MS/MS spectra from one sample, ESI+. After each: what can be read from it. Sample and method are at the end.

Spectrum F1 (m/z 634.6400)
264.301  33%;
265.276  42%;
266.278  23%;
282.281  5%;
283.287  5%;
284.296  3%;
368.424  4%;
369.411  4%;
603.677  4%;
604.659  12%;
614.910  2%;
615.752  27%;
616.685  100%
Best ion formula, uncertain: C42H82NO2+. What was isolated is the M+2 isotope of that ion. Retention 25.3 min.

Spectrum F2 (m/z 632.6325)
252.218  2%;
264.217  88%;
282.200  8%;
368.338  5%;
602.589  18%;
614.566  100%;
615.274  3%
Best ion formula, uncertain: C42H82NO2+. A better scan would help confirm this. Much of the strong signal is not assigned to this ion. Retention 25.3 min.

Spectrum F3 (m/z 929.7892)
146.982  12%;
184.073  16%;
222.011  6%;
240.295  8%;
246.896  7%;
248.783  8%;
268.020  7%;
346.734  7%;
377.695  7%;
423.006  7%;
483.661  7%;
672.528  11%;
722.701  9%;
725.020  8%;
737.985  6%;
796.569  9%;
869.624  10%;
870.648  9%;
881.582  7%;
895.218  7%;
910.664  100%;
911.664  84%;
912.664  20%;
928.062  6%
Best ion formula, uncertain: C57H105N2O7+. Another ion of the same compound would help confirm this. Retention 25.3 min.

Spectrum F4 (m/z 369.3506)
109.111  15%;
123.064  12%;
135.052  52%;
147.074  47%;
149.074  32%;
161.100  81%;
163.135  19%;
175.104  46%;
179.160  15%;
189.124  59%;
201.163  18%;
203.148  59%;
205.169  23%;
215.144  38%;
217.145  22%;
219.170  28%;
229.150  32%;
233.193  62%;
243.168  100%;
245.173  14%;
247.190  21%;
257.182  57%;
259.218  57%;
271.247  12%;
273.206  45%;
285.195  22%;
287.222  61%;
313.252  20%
Best ion formula, uncertain: C27H45+. A better scan would help confirm this. Much of the strong signal is not assigned to this ion. Retention 25.4 min.

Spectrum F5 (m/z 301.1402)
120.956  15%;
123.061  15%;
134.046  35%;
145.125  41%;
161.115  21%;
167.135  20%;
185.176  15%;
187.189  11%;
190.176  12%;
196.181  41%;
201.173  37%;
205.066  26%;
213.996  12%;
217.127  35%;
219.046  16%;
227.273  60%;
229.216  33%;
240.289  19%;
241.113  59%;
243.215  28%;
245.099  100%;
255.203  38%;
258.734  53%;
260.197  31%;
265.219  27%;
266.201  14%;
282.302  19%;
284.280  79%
The ion is C16H22NaO4+. Another ion of the same compound would help confirm this. Much of the strong signal is not assigned to this ion. Retention 25.4 min.

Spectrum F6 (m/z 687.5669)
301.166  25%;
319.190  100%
Best ion formula, uncertain: C45H76NaO3+. A better scan would help confirm this. Retention 25.5 min.

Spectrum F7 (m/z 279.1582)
95.085  3%;
109.101  3%;
123.116  3%;
138.034  2%;
149.023  100% C8H5O3+;
234.868  2%;
262.179  4%;
271.148  2%
Tentatively Dibutyl phthalate, CCCCOC(=O)c1ccccc1C(=O)OCCCC or a related isomer (C16H22O4, [M+H]+). Likely class: Benzene and substituted derivatives. Retention 25.5 min.
Structure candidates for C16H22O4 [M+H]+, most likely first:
  Dibutyl phthalate, CCCCOC(=O)c1ccccc1C(=O)OCCCC, p=52%
  Diisobutyl phthalate, CC(C)COC(=O)c1ccccc1C(=O)OCC(C)C, p=7%
  MEHP, CCCCC(CC)COC(=O)c1ccccc1C(=O)O, p=5%
  something else, p=36%

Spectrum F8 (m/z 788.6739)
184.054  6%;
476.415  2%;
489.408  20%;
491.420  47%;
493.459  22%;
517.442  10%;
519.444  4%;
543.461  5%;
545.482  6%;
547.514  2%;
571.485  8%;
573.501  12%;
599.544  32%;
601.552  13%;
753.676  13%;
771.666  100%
Best ion formula, uncertain: C49H90NO6+. A better scan would help confirm this. Retention 25.6 min.

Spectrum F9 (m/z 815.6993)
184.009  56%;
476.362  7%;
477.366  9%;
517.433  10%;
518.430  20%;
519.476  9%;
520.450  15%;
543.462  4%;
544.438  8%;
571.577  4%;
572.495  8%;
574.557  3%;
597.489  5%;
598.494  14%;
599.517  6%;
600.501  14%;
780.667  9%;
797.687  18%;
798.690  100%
Best ion formula, uncertain: C47H96N2O6P+. Retention 25.6 min.

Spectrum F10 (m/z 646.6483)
252.260  2%;
264.253  74%;
278.261  5%;
282.256  7%;
292.296  5%;
382.409  7%;
616.647  18%;
628.639  100% C43H82NO+ (loss of H2O);
646.650  2% precursor
Ion C43H84NO2+, likely [M+H-H2O]+ of C43H85NO3; structure open. Likely class: Sphingolipids. A better scan would help confirm this. Retention 25.7 min.

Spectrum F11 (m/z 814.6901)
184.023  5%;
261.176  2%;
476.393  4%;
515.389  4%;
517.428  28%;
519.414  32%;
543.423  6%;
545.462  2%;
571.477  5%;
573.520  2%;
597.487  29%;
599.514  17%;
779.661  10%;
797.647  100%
The ion is C51H92NO6+. A better scan would help confirm this. Retention 25.7 min.

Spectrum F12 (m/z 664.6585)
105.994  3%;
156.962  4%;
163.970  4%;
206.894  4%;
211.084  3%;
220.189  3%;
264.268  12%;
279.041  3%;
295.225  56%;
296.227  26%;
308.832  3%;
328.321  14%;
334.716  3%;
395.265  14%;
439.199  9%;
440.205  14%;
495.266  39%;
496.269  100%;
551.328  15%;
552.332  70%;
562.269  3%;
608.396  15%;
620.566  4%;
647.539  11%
Best ion formula, uncertain: C43H86NO3+. Much of the strong signal is not assigned to this ion. Retention 25.7 min.

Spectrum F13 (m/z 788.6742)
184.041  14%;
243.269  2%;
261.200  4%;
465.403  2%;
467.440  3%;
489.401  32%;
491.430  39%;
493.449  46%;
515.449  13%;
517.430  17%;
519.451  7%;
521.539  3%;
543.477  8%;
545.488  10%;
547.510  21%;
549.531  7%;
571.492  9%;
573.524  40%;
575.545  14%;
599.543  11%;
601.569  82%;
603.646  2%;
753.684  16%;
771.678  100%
Best ion formula, uncertain: C49H90NO6+. Retention 25.7 min.

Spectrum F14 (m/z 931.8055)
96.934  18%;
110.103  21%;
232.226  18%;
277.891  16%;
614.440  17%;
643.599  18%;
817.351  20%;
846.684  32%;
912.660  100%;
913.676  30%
Best ion formula, uncertain: C57H107N2O7+. Another ion of the same compound would help confirm this. Retention 25.8 min.

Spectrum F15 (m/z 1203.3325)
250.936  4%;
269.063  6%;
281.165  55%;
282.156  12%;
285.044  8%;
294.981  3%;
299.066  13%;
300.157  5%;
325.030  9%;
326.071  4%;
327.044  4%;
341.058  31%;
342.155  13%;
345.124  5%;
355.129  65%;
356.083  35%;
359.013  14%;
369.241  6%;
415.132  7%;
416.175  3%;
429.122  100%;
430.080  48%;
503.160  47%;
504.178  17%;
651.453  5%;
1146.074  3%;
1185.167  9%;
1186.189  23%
Reads as siloxane background ion. A better scan would help confirm this. Retention 25.9 min.

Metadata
Acquired on: LTQ Velos ETD
Study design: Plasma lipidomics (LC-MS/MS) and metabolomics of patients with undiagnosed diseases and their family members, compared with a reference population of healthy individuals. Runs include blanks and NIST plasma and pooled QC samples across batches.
Run type: pooled QC
Method: LC-MS/MS lipidomics, positive mode
Title: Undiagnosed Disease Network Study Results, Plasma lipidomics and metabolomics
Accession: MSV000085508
